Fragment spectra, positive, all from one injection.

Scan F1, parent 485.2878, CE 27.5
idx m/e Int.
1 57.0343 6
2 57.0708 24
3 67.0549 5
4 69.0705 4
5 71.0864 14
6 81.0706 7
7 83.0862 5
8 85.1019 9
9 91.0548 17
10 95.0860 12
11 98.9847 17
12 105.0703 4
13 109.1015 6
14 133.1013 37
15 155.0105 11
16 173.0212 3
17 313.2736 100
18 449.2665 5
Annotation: A weak lead: LPG 16:0, C22H45O9P, [M+H]+. Estimated probability 0.65.
Assigned peaks: 449.2665: C22H42O7P+ (2 H2O lost) | 313.2736: C19H37O3+ | 155.0105: C3H8O5P+ | 133.1013: C10H13+ | 109.1015: C8H13+ | 98.9847: H4O4P+ | 95.0860: C7H11+ | 91.0548: C7H7+ | 85.1019: C6H13+ | 83.0862: C6H11+ | 81.0706: C6H9+ | 71.0864: C5H11+ | 69.0705: C5H9+ | 67.0549: C5H7+ | 57.0708: C4H9+ | 57.0343: C3H5O+

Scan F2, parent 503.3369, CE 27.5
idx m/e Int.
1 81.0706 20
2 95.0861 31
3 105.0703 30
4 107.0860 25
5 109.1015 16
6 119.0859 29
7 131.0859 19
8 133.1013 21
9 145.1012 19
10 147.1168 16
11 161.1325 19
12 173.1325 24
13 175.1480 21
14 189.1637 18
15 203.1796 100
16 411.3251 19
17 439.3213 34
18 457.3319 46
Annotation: [M+H]+ of C30H46O6, probably Medicagenic acid, CC1(C)CCC2(C(=O)O)CCC3(C)C(=CCC4C5(C)CC(O)C(O)C(C)(C(=O)O)C5CCC43C)C2C1. Class: Prenol lipids. Estimated probability 0.70.
Possible structures for C30H46O6 [M+H]+ (probability): 70% Medicagenic acid, CC1(C)CCC2(C(=O)O)CCC3(C)C(=CCC4C5(C)CC(O)C(O)C(C)(C(=O)O)C5CCC43C)C2C1 | 30% not listed
Assigned peaks: 457.3319: C29H45O4+ (CH2O2 lost) | 439.3213: C29H43O3+ (CH2O2 + H2O lost) | 203.1796: C15H23+ | 189.1637: C14H21+ | 175.1480: C13H19+ | 173.1325: C13H17+ | 161.1325: C12H17+ | 147.1168: C11H15+ | 145.1012: C11H13+ | 133.1013: C10H13+ | 131.0859: C10H11+ | 119.0859: C9H11+ | 109.1015: C8H13+ | 107.0860: C8H11+ | 105.0703: C8H9+ | 95.0861: C7H11+ | 81.0706: C6H9+

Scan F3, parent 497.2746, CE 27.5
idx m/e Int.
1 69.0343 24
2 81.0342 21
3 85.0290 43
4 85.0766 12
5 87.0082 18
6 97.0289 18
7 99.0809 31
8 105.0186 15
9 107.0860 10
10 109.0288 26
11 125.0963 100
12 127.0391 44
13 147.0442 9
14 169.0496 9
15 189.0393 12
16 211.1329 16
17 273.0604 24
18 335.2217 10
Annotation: Ion formula probably C26H41O9+. Estimated probability 0.83.
Assigned peaks: 335.2217: C20H31O4+ | 273.0604: C11H13O8+ | 211.1329: C12H19O3+ | 189.0393: C7H9O6+ | 169.0496: C8H9O4+ | 147.0442: C9H7O2+ | 127.0391: C6H7O3+ | 125.0963: C8H13O+ | 109.0288: C6H5O2+ | 107.0860: C8H11+ | 105.0186: C3H5O4+ | 99.0809: C6H11O+ | 97.0289: C5H5O2+ | 87.0082: C3H3O3+ | 85.0290: C4H5O2+ | 81.0342: C5H5O+ | 69.0343: C4H5O+

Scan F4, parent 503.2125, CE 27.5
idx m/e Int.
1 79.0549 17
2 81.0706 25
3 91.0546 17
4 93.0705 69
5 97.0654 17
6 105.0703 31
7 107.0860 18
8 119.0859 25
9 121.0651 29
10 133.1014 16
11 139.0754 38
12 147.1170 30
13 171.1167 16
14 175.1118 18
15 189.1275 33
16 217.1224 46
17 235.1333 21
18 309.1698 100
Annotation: Ion formula probably C24H31N4O8+. This spectrum alone may not be enough to confirm it. Estimated probability 0.67.
Possible structures (probability): 9% O=C(O)CCC(NC(=O)C1CCC(=O)N1)C(=O)NC(Cc1ccccc1)C(=O)N1CCCC1C(=O)O as [M+H]+ (in silico) | 3% NC(CCC(=O)O)C(=O)NC(CCC(=O)O)C(=O)NC(Cc1ccccc1)C(=O)N1CCCC1C(=O)O as [M+H-H2O]+ (in silico) | 88% not listed
Assigned peaks: 309.1698: C17H25O5+ | 235.1333: C14H19O3+ | 217.1224: C14H17O2+ | 189.1275: C13H17O+ | 175.1118: C12H15O+ | 171.1167: C13H15+ | 147.1170: C11H15+ | 139.0754: C8H11O2+ | 133.1014: C10H13+ | 121.0651: C8H9O+ | 119.0859: C9H11+ | 107.0860: C8H11+ | 105.0703: C8H9+ | 97.0654: C6H9O+ | 93.0705: C7H9+ | 91.0546: C7H7+ | 81.0706: C6H9+ | 79.0549: C6H7+

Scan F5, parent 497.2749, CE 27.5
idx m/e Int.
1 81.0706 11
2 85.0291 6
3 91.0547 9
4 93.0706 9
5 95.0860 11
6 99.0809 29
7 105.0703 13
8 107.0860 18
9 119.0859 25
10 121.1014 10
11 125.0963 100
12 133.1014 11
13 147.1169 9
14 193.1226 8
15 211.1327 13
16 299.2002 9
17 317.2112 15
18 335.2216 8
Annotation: Ion formula probably C26H41O9+. Estimated probability 0.63.
Assigned peaks: 335.2216: C20H31O4+ | 317.2112: C20H29O3+ | 299.2002: C20H27O2+ | 211.1327: C12H19O3+ | 193.1226: C12H17O2+ | 147.1169: C11H15+ | 133.1014: C10H13+ | 125.0963: C8H13O+ | 121.1014: C9H13+ | 119.0859: C9H11+ | 107.0860: C8H11+ | 105.0703: C8H9+ | 99.0809: C6H11O+ | 95.0860: C7H11+ | 93.0706: C7H9+ | 91.0547: C7H7+ | 85.0291: C4H5O2+ | 81.0706: C6H9+

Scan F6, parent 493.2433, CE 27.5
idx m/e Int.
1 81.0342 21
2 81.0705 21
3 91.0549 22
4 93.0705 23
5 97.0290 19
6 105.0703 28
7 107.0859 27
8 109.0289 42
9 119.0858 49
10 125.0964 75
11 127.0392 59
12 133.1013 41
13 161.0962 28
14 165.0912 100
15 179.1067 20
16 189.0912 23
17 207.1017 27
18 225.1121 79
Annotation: Ion formula probably C26H37O9+. Estimated probability 0.63.
Assigned peaks: 225.1121: C12H17O4+ | 207.1017: C12H15O3+ | 189.0912: C12H13O2+ | 179.1067: C11H15O2+ | 165.0912: C10H13O2+ | 161.0962: C11H13O+ | 133.1013: C10H13+ | 127.0392: C6H7O3+ | 125.0964: C8H13O+ | 119.0858: C9H11+ | 109.0289: C6H5O2+ | 107.0859: C8H11+ | 105.0703: C8H9+ | 97.0290: C5H5O2+ | 93.0705: C7H9+ | 91.0549: C7H7+ | 81.0705: C6H9+ | 81.0342: C5H5O+

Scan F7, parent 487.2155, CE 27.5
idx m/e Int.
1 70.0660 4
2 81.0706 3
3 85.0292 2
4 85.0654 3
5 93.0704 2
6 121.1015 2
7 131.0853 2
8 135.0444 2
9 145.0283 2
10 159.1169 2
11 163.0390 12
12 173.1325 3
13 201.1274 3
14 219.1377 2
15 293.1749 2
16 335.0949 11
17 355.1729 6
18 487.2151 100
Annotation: Losses from the precursor: C5H8O4 to 355.1729. By mass alone: 173.1325 C13H17+, 159.1169 C12H15+, 131.0853 C10H11+, 121.1015 C9H13+, 93.0704 C7H9+, 85.0654 C5H9O+, 85.0292 C4H5O2+, 81.0706 C6H9+. No formula scored well. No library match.

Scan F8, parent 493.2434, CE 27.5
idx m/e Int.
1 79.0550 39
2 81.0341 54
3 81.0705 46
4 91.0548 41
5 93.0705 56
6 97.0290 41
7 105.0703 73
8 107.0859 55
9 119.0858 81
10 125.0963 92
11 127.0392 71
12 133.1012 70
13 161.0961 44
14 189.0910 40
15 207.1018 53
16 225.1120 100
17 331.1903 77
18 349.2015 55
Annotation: Ion formula probably C26H37O9+. Estimated probability 0.63.
Assigned peaks: 349.2015: C20H29O5+ | 331.1903: C20H27O4+ | 225.1120: C12H17O4+ | 207.1018: C12H15O3+ | 189.0910: C12H13O2+ | 161.0961: C11H13O+ | 133.1012: C10H13+ | 127.0392: C6H7O3+ | 125.0963: C8H13O+ | 119.0858: C9H11+ | 107.0859: C8H11+ | 105.0703: C8H9+ | 97.0290: C5H5O2+ | 93.0705: C7H9+ | 91.0548: C7H7+ | 81.0705: C6H9+ | 81.0341: C5H5O+ | 79.0550: C6H7+

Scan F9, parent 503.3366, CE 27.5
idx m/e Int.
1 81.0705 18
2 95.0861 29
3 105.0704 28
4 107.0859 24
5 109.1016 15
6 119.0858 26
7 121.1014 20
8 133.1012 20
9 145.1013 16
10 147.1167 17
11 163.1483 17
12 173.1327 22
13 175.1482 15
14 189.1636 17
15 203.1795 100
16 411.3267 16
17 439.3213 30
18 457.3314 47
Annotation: [M+H]+ of C30H46O6, probably Medicagenic acid, CC1(C)CCC2(C(=O)O)CCC3(C)C(=CCC4C5(C)CC(O)C(O)C(C)(C(=O)O)C5CCC43C)C2C1. Estimated probability 0.70.
Possible structures for C30H46O6 [M+H]+ (probability): 70% Medicagenic acid, CC1(C)CCC2(C(=O)O)CCC3(C)C(=CCC4C5(C)CC(O)C(O)C(C)(C(=O)O)C5CCC43C)C2C1 | 30% not listed
Assigned peaks: 457.3314: C29H45O4+ (CH2O2 lost) | 439.3213: C29H43O3+ (CH2O2 + H2O lost) | 411.3267: C28H43O2+ (C2H4O4 lost) | 203.1795: C15H23+ | 189.1636: C14H21+ | 175.1482: C13H19+ | 173.1327: C13H17+ | 163.1483: C12H19+ | 147.1167: C11H15+ | 145.1013: C11H13+ | 133.1012: C10H13+ | 121.1014: C9H13+ | 119.0858: C9H11+ | 109.1016: C8H13+ | 107.0859: C8H11+ | 105.0704: C8H9+ | 95.0861: C7H11+ | 81.0705: C6H9+

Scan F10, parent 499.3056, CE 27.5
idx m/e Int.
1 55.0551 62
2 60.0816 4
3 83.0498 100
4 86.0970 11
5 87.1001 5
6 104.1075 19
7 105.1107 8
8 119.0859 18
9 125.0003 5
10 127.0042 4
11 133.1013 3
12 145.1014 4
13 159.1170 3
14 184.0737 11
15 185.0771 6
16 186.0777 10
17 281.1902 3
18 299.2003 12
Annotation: By mass alone: 119.0859 C9H11+, 104.1075 C5H14NO+, 86.0970 C5H12N+, 83.0498 C5H7O+. No formula scored well. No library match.

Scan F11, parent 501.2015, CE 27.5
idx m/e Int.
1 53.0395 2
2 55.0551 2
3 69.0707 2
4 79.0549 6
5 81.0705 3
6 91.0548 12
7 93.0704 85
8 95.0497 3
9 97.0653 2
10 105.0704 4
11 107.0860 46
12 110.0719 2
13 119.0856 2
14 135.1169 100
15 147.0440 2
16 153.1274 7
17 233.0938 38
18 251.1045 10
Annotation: Ion formula probably C20H39O10P2+. Estimated probability 0.50.
Assigned peaks: 251.1045: C10H20O5P+ | 233.0938: C10H18O4P+ | 153.1274: C10H17O+ | 135.1169: C10H15+ | 107.0860: C8H11+ | 93.0704: C7H9+ | 91.0548: C7H7+ | 79.0549: C6H7+

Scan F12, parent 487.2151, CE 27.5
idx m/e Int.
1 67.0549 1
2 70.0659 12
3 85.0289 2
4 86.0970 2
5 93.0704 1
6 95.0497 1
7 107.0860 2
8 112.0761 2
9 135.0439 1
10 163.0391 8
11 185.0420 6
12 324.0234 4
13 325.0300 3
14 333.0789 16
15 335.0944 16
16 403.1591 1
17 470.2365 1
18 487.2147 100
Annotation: By mass alone: 112.0761 C6H10NO+, 107.0860 C8H11+, 95.0497 C6H7O+, 93.0704 C7H9+, 86.0970 C5H12N+, 85.0289 C4H5O2+, 70.0659 C4H8N+, 67.0549 C5H7+. No formula scored well. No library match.

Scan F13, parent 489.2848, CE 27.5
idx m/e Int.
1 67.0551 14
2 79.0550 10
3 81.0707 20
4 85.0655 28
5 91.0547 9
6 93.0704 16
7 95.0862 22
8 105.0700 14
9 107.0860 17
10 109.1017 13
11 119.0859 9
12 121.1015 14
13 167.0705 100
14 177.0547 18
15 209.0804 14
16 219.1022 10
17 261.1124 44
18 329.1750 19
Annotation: Ion formula probably C28H41O7+. Estimated probability 0.63.
Assigned peaks: 329.1750: C20H25O4+ | 261.1124: C15H17O4+ | 219.1022: C13H15O3+ | 209.0804: C11H13O4+ | 177.0547: C10H9O3+ | 167.0705: C9H11O3+ | 121.1015: C9H13+ | 119.0859: C9H11+ | 109.1017: C8H13+ | 107.0860: C8H11+ | 105.0700: C8H9+ | 95.0862: C7H11+ | 93.0704: C7H9+ | 91.0547: C7H7+ | 85.0655: C5H9O+ | 81.0707: C6H9+ | 79.0550: C6H7+ | 67.0551: C5H7+

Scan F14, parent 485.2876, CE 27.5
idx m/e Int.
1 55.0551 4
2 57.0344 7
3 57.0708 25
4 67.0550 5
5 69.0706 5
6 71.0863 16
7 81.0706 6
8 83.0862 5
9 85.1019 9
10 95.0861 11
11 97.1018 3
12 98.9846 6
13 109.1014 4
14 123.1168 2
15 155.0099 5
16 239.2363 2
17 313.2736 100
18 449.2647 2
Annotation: A weak lead: LPG 16:0, C22H45O9P, [M+H]+. Estimated probability 0.67.
Assigned peaks: 313.2736: C19H37O3+ | 155.0099: C3H8O5P+ | 109.1014: C8H13+ | 98.9846: H4O4P+ | 95.0861: C7H11+ | 85.1019: C6H13+ | 83.0862: C6H11+ | 81.0706: C6H9+ | 71.0863: C5H11+ | 69.0706: C5H9+ | 67.0550: C5H7+ | 57.0708: C4H9+ | 57.0344: C3H5O+ | 55.0551: C4H7+

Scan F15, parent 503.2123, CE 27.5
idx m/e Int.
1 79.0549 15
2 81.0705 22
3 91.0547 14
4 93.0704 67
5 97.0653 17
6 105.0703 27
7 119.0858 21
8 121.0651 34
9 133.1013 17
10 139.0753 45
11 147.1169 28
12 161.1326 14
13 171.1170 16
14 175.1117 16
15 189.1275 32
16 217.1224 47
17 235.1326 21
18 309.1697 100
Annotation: Ion formula probably C24H31N4O8+. This spectrum alone may not be enough to confirm it. Estimated probability 0.56.
Assigned peaks: 309.1697: C17H25O5+ | 235.1326: C14H19O3+ | 217.1224: C14H17O2+ | 189.1275: C13H17O+ | 175.1117: C12H15O+ | 171.1170: C13H15+ | 161.1326: C12H17+ | 147.1169: C11H15+ | 139.0753: C8H11O2+ | 133.1013: C10H13+ | 121.0651: C8H9O+ | 119.0858: C9H11+ | 105.0703: C8H9+ | 97.0653: C6H9O+ | 93.0704: C7H9+ | 91.0547: C7H7+ | 81.0705: C6H9+ | 79.0549: C6H7+

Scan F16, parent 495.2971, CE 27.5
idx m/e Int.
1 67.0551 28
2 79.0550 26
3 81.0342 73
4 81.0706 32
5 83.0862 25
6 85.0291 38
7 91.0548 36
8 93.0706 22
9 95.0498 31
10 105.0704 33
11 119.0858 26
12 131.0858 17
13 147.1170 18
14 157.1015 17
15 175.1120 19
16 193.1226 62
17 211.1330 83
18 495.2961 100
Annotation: Ion formula probably C27H43O8+. Estimated probability 0.83.
Assigned peaks: 495.2961: C27H43O8+ precursor | 211.1330: C12H19O3+ | 193.1226: C12H17O2+ | 175.1120: C12H15O+ | 157.1015: C12H13+ | 147.1170: C11H15+ | 131.0858: C10H11+ | 119.0858: C9H11+ | 105.0704: C8H9+ | 95.0498: C6H7O+ | 93.0706: C7H9+ | 91.0548: C7H7+ | 85.0291: C4H5O2+ | 83.0862: C6H11+ | 81.0706: C6H9+ | 81.0342: C5H5O+ | 79.0550: C6H7+ | 67.0551: C5H7+

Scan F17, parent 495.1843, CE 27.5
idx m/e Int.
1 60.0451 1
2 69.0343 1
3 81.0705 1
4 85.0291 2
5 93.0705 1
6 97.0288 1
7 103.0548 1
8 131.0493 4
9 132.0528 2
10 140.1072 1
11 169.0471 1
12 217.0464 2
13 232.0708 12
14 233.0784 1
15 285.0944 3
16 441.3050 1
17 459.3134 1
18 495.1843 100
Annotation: C22H32NaO11+; most likely C22H32O11 as [M+Na]+. No structure assigned. Estimated probability 0.70.
Assigned peaks: 495.1843: C22H32NaO11+ precursor | 285.0944: C11H18NaO7+ | 233.0784: C11H14NaO4+ | 232.0708: C11H13NaO4+• | 169.0471: C6H10NaO4+ | 131.0493: C9H7O+ | 103.0548: C8H7+ | 97.0288: C5H5O2+ | 93.0705: C7H9+ | 85.0291: C4H5O2+ | 81.0705: C6H9+ | 69.0343: C4H5O+

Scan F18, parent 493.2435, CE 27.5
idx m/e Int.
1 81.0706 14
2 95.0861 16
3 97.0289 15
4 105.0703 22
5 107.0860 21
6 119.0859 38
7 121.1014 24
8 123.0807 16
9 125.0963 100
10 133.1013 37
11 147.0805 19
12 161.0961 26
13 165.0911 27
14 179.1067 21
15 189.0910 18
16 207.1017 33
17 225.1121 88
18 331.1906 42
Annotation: Ion formula probably C26H37O9+. Estimated probability 0.63.
Assigned peaks: 331.1906: C20H27O4+ | 225.1121: C12H17O4+ | 207.1017: C12H15O3+ | 189.0910: C12H13O2+ | 179.1067: C11H15O2+ | 165.0911: C10H13O2+ | 161.0961: C11H13O+ | 147.0805: C10H11O+ | 133.1013: C10H13+ | 125.0963: C8H13O+ | 123.0807: C8H11O+ | 121.1014: C9H13+ | 119.0859: C9H11+ | 107.0860: C8H11+ | 105.0703: C8H9+ | 97.0289: C5H5O2+ | 95.0861: C7H11+ | 81.0706: C6H9+

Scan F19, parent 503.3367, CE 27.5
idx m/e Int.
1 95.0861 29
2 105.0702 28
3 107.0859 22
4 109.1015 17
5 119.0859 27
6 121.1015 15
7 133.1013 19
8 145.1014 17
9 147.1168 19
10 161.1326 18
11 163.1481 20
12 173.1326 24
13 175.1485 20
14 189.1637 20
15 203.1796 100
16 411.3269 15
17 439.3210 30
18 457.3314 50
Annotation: [M+H]+ of C30H46O6, probably Medicagenic acid, CC1(C)CCC2(C(=O)O)CCC3(C)C(=CCC4C5(C)CC(O)C(O)C(C)(C(=O)O)C5CCC43C)C2C1. Estimated probability 0.71.
Possible structures for C30H46O6 [M+H]+ (probability): 71% Medicagenic acid, CC1(C)CCC2(C(=O)O)CCC3(C)C(=CCC4C5(C)CC(O)C(O)C(C)(C(=O)O)C5CCC43C)C2C1 | 29% not listed
Assigned peaks: 457.3314: C29H45O4+ (CH2O2 lost) | 439.3210: C29H43O3+ (CH2O2 + H2O lost) | 411.3269: C28H43O2+ (C2H4O4 lost) | 203.1796: C15H23+ | 189.1637: C14H21+ | 175.1485: C13H19+ | 173.1326: C13H17+ | 163.1481: C12H19+ | 161.1326: C12H17+ | 147.1168: C11H15+ | 145.1014: C11H13+ | 133.1013: C10H13+ | 121.1015: C9H13+ | 119.0859: C9H11+ | 109.1015: C8H13+ | 107.0859: C8H11+ | 105.0702: C8H9+ | 95.0861: C7H11+

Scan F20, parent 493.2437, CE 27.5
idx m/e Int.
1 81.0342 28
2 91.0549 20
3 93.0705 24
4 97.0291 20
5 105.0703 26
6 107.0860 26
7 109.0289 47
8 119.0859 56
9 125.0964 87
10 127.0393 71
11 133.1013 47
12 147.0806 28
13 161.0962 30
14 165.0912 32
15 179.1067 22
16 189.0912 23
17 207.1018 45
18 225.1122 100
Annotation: Ion formula probably C26H37O9+. Estimated probability 0.63.
Assigned peaks: 225.1122: C12H17O4+ | 207.1018: C12H15O3+ | 189.0912: C12H13O2+ | 179.1067: C11H15O2+ | 165.0912: C10H13O2+ | 161.0962: C11H13O+ | 147.0806: C10H11O+ | 133.1013: C10H13+ | 127.0393: C6H7O3+ | 125.0964: C8H13O+ | 119.0859: C9H11+ | 109.0289: C6H5O2+ | 107.0860: C8H11+ | 105.0703: C8H9+ | 97.0291: C5H5O2+ | 93.0705: C7H9+ | 91.0549: C7H7+ | 81.0342: C5H5O+

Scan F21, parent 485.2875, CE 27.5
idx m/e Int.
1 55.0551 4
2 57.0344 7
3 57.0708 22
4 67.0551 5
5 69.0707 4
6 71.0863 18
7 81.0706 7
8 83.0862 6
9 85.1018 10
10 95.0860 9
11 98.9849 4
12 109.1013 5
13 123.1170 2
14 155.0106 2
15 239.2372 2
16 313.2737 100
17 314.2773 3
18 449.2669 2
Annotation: A weak lead: LPG 16:0, C22H45O9P, [M+H]+. Estimated probability 0.67.
Assigned peaks: 313.2737: C19H37O3+ | 109.1013: C8H13+ | 95.0860: C7H11+ | 85.1018: C6H13+ | 83.0862: C6H11+ | 81.0706: C6H9+ | 71.0863: C5H11+ | 69.0707: C5H9+ | 67.0551: C5H7+ | 57.0708: C4H9+ | 57.0344: C3H5O+

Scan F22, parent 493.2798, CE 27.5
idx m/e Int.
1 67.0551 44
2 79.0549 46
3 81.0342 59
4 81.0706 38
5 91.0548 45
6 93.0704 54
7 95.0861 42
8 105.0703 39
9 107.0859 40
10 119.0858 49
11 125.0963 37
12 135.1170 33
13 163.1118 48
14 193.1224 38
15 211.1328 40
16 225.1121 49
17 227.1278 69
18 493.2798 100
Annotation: Ion formula probably C27H41O8+. Estimated probability 0.81.
Assigned peaks: 493.2798: C27H41O8+ precursor | 227.1278: C12H19O4+ | 225.1121: C12H17O4+ | 211.1328: C12H19O3+ | 193.1224: C12H17O2+ | 163.1118: C11H15O+ | 135.1170: C10H15+ | 125.0963: C8H13O+ | 119.0858: C9H11+ | 107.0859: C8H11+ | 105.0703: C8H9+ | 95.0861: C7H11+ | 93.0704: C7H9+ | 91.0548: C7H7+ | 81.0706: C6H9+ | 81.0342: C5H5O+ | 79.0549: C6H7+ | 67.0551: C5H7+

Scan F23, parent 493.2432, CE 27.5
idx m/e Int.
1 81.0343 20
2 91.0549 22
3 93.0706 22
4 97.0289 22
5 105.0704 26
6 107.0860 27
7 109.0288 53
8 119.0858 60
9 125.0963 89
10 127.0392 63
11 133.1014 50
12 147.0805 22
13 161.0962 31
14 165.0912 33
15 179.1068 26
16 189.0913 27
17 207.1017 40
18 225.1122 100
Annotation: Ion formula probably C26H37O9+. Estimated probability 0.63.
Assigned peaks: 225.1122: C12H17O4+ | 207.1017: C12H15O3+ | 189.0913: C12H13O2+ | 179.1068: C11H15O2+ | 165.0912: C10H13O2+ | 161.0962: C11H13O+ | 147.0805: C10H11O+ | 133.1014: C10H13+ | 127.0392: C6H7O3+ | 125.0963: C8H13O+ | 119.0858: C9H11+ | 109.0288: C6H5O2+ | 107.0860: C8H11+ | 105.0704: C8H9+ | 97.0289: C5H5O2+ | 93.0706: C7H9+ | 91.0549: C7H7+ | 81.0343: C5H5O+

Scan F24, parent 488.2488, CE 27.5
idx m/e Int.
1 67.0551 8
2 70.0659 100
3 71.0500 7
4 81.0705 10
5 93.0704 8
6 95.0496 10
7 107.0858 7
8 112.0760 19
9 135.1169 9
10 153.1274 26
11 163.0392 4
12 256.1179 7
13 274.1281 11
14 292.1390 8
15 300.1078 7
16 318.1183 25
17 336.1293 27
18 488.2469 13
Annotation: Ranked ion formulas (unconfirmed): C23H38NO10+ 0.85. Under C23H38NO10+: fragment formulas: 336.1293 C13H22NO9+, 318.1183 C13H20NO8+, 300.1078 C13H18NO7+, 292.1390 C12H22NO7+, 256.1179 C12H18NO5+, 163.0392 C9H7O3+, 153.1274 C10H17O+, 135.1169 C10H15+, 107.0858 C8H11+, 95.0496 C6H7O+, 93.0704 C7H9+, 81.0705 C6H9+, 71.0500 C4H7O+, 67.0551 C5H7+. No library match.

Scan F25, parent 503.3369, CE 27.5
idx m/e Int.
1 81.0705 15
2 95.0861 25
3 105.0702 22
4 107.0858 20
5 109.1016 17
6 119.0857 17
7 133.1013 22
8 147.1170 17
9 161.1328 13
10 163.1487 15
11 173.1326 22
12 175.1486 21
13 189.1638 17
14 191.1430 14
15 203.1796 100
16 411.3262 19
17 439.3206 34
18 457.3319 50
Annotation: [M+H]+ of C30H46O6, probably Medicagenic acid, CC1(C)CCC2(C(=O)O)CCC3(C)C(=CCC4C5(C)CC(O)C(O)C(C)(C(=O)O)C5CCC43C)C2C1. Class: Prenol lipids. Estimated probability 0.71.
Possible structures for C30H46O6 [M+H]+ (probability): 71% Medicagenic acid, CC1(C)CCC2(C(=O)O)CCC3(C)C(=CCC4C5(C)CC(O)C(O)C(C)(C(=O)O)C5CCC43C)C2C1 | 29% not listed
Assigned peaks: 457.3319: C29H45O4+ (CH2O2 lost) | 439.3206: C29H43O3+ (CH2O2 + H2O lost) | 411.3262: C28H43O2+ (C2H4O4 lost) | 203.1796: C15H23+ | 191.1430: C13H19O+ | 189.1638: C14H21+ | 175.1486: C13H19+ | 173.1326: C13H17+ | 163.1487: C12H19+ | 161.1328: C12H17+ | 147.1170: C11H15+ | 133.1013: C10H13+ | 119.0857: C9H11+ | 109.1016: C8H13+ | 107.0858: C8H11+ | 105.0702: C8H9+ | 95.0861: C7H11+ | 81.0705: C6H9+

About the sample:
Study organism: Solidago canadensis
Mass spectrometer: Q Exactive
Project: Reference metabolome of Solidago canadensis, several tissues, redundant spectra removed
